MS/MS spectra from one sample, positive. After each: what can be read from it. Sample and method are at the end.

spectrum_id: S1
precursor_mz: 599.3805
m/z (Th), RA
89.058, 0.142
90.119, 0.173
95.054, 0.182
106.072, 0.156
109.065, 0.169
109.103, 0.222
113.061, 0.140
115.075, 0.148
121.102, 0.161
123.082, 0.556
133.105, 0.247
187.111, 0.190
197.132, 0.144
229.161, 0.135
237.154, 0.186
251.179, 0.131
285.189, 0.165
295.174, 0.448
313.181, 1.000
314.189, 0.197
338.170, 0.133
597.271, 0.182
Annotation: By mass alone: 121.102 C9H13+, 109.103 C8H13+, 89.058 C4H9O2+. It comes off at 8.9 min.

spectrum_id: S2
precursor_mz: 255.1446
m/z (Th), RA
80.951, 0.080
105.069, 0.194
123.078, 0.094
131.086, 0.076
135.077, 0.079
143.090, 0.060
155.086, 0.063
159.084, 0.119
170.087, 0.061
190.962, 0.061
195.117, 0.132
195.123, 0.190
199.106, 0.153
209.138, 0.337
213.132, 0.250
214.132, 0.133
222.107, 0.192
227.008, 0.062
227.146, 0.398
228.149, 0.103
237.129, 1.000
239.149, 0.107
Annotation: Neutral losses: C2H2O to 213.132, CH2O2 to 209.138, C2H4O2 to 195.123. It comes off at 9.0 min.

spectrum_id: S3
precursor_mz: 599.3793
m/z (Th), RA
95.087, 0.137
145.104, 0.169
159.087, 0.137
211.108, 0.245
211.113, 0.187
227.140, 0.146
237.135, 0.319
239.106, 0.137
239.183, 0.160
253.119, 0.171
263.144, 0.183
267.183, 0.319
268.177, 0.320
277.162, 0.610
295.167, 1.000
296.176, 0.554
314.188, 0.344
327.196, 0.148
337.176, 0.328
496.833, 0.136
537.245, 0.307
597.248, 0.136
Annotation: By mass alone: 95.087 C7H11+. It comes off at 9.1 min.

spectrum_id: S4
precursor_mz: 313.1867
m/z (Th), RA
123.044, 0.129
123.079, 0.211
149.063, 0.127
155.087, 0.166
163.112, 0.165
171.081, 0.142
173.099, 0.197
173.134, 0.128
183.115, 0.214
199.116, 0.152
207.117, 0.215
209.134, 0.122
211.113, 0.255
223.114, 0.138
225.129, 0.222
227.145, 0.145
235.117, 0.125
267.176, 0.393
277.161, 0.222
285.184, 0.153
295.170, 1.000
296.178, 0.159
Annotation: Tentative formulas, best first: C17H29O3S+ (91% of fragment height). It comes off at 9.1 min.

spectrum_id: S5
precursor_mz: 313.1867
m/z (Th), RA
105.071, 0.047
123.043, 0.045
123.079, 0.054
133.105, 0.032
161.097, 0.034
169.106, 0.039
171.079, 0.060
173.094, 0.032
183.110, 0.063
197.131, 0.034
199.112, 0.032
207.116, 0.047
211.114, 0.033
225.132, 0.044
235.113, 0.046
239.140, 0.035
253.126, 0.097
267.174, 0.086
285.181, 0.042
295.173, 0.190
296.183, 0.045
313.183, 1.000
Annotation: Unassigned. It comes off at 9.1 min.

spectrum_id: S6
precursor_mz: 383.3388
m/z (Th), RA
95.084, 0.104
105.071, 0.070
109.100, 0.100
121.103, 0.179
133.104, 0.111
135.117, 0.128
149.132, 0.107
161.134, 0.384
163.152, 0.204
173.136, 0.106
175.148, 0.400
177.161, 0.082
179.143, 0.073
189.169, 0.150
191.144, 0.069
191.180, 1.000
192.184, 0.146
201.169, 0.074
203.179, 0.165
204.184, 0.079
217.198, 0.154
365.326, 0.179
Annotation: Tentative formulas, best first: C26H43N2+ (52% of fragment height). Neutral losses: H2O to 365.326. It comes off at 9.1 min.

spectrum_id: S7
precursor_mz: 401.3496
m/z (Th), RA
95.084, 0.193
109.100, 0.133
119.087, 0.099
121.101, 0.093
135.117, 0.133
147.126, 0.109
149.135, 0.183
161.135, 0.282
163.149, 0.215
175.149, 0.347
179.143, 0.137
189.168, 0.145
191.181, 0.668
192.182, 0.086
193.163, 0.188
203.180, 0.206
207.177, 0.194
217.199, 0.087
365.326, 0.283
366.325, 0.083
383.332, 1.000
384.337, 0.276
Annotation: Neutral losses: 2 H2O to 365.326. By mass alone: 163.149 C12H19+. It comes off at 9.2 min.

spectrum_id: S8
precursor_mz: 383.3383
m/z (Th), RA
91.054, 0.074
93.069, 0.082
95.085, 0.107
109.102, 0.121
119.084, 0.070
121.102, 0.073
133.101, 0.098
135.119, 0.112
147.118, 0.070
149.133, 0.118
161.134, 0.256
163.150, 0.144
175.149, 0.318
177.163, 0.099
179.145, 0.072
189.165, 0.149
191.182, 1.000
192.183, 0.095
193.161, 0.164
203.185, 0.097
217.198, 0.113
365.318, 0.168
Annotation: By mass alone: 163.150 C12H19+, 149.133 C11H17+, 121.102 C9H13+, 109.102 C8H13+. It comes off at 9.2 min.

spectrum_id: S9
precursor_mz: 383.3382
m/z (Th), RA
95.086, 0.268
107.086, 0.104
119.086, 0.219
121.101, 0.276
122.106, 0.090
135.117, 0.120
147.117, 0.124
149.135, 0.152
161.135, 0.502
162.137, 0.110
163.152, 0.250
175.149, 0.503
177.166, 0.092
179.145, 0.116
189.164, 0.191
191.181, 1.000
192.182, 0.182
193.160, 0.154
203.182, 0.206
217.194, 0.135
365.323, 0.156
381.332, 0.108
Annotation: By mass alone: 135.117 C10H15+, 107.086 C8H11+. It comes off at 9.2 min.

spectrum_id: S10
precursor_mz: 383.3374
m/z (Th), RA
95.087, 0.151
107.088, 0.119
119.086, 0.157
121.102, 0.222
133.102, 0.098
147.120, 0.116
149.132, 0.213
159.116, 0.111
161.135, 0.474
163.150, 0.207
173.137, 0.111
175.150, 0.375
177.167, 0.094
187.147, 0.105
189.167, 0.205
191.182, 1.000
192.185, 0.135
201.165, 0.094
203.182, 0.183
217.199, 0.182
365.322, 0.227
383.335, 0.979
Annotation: By mass alone: 163.150 C12H19+, 121.102 C9H13+. It comes off at 9.2 min.

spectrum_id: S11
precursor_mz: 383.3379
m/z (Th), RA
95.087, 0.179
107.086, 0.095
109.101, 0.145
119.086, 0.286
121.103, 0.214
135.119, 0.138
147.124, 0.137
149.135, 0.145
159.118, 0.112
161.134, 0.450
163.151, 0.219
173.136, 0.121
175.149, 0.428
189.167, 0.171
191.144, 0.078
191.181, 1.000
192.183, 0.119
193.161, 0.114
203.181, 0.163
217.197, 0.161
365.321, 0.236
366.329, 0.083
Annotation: By mass alone: 147.124 C5H15N4O+, 107.086 C8H11+, 95.087 C7H11+. It comes off at 9.2 min.

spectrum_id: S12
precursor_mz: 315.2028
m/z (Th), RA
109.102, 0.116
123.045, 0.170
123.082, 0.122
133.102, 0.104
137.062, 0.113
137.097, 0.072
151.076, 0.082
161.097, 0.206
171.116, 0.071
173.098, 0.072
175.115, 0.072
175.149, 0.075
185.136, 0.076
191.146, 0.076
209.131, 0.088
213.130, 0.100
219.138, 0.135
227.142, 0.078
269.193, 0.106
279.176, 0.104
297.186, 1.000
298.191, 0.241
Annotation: By mass alone: 109.102 C8H13+. It comes off at 9.3 min.

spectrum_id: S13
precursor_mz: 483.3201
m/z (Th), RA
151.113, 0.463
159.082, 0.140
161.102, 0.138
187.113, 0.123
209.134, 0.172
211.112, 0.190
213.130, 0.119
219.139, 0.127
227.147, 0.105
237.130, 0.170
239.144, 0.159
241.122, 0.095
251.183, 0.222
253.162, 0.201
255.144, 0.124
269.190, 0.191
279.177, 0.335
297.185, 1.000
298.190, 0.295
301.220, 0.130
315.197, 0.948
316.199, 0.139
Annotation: No confident match or formula. It comes off at 9.3 min.

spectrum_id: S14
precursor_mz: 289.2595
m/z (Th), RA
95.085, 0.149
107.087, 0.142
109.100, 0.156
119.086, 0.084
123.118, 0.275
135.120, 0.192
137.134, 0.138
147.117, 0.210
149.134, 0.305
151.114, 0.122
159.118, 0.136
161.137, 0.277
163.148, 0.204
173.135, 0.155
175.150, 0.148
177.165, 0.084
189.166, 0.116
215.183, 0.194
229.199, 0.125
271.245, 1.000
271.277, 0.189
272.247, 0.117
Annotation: By mass alone: 123.118 C9H15+. It comes off at 9.3 min.

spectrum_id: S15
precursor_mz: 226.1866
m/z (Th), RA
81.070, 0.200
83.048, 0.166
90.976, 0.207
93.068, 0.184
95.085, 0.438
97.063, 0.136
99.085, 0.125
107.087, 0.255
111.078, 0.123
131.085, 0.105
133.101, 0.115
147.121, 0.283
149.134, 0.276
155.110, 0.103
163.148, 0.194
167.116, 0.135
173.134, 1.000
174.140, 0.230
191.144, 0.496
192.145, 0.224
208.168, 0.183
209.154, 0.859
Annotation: Not annotated. It comes off at 9.3 min.

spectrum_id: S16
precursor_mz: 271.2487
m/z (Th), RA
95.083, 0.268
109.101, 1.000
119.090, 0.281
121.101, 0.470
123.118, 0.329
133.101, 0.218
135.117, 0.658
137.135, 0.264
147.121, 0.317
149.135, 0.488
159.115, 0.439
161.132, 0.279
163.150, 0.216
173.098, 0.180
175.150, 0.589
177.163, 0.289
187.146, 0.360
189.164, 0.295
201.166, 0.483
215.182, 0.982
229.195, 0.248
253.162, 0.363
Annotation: Unassigned. It comes off at 9.4 min.

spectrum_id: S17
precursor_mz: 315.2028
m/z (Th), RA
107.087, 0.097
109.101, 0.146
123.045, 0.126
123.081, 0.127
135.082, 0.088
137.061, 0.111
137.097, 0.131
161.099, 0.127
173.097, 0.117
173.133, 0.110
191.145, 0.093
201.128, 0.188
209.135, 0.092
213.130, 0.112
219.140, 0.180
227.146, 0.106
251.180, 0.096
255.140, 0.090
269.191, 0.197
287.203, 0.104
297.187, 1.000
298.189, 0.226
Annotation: By mass alone: 107.087 C8H11+. It comes off at 9.4 min.

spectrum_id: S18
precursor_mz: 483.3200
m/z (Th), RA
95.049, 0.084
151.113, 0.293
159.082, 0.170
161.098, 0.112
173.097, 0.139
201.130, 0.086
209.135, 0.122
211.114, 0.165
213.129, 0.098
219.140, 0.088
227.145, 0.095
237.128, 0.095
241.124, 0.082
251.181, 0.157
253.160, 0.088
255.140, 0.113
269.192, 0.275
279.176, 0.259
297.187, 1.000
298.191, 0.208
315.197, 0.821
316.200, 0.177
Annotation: By mass alone: 151.113 C10H15O+. It comes off at 9.4 min.

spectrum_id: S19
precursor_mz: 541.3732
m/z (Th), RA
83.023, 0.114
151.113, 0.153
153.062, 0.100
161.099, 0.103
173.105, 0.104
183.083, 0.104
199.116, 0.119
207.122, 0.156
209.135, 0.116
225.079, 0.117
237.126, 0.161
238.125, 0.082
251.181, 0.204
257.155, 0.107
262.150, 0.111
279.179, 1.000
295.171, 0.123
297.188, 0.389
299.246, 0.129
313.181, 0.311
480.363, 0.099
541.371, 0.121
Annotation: By mass alone: 83.023 C3H3N2O+. It comes off at 9.5 min.

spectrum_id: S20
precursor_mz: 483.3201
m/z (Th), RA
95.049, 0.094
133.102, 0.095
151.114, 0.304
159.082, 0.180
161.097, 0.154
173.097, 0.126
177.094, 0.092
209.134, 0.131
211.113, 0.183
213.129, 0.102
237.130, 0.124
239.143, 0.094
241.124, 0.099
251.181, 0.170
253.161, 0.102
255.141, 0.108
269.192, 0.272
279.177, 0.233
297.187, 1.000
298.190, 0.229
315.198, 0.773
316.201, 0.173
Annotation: No annotation. It comes off at 9.5 min.

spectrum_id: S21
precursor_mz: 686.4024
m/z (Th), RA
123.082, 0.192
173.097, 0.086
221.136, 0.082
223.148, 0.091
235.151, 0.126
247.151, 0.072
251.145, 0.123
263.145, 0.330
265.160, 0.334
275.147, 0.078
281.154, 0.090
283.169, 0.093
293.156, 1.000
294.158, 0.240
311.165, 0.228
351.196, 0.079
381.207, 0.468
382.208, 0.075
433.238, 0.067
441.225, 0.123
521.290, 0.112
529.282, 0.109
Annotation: Tentative formulas, best first: C42H56NO7+ (96% of fragment height). By mass alone: 123.082 C8H11O+. It comes off at 9.6 min.

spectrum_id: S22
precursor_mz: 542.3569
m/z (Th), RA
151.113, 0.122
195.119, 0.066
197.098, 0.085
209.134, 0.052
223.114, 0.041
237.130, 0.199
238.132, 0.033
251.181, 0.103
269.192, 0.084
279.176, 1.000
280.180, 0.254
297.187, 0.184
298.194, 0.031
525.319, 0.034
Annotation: Tentative formulas, best first: C29H53NO6P+ (100% of fragment height). It comes off at 9.6 min.

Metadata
Species: Euphorbia myrsinites
Acquired on: Maxis II q-TOF
Preparation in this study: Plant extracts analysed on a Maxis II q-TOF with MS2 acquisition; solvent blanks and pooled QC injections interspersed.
Material: stem
Data set: Various plant parts
